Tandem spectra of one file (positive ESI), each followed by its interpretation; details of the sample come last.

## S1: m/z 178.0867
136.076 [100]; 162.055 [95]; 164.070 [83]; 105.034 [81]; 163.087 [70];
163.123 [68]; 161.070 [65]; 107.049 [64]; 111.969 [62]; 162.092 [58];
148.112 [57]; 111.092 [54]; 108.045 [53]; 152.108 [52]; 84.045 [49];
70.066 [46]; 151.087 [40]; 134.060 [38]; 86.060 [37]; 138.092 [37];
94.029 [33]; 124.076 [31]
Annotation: Neutral losses: C2H2O to 136.076. The ion is C10H12NO2+. A better scan would help confirm this. Elutes at 100 s.

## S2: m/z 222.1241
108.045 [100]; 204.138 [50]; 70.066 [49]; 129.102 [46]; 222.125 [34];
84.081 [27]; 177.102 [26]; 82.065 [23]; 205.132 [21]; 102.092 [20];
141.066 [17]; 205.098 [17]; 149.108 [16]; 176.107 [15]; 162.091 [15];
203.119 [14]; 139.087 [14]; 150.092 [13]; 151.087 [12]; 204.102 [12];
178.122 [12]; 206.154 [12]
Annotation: Neutral losses: NH3 to 205.098, CH3NO to 177.102. Ion C11H16N3O2+, likely [M+H]+ of C11H15N3O2; structure open. Elutes at 143 s.

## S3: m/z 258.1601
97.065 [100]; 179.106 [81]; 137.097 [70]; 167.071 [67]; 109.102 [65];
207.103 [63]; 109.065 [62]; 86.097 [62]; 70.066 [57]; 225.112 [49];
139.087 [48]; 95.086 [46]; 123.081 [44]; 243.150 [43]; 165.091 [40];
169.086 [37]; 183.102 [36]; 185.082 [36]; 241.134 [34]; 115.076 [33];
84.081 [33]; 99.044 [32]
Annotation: Neutral losses: NH3 to 241.134. Best ion formula, uncertain: C15H20N3O+. This ion alone may not settle the call. Elutes at 150 s.

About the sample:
Source: Homo sapiens
MS platform: Q Exactive
Treatment: hydrogen peroxide bleaching
Material: tooth crown (enamel and dentin)
Method: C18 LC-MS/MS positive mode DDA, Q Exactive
Study: phase 3 300 human teeth samples
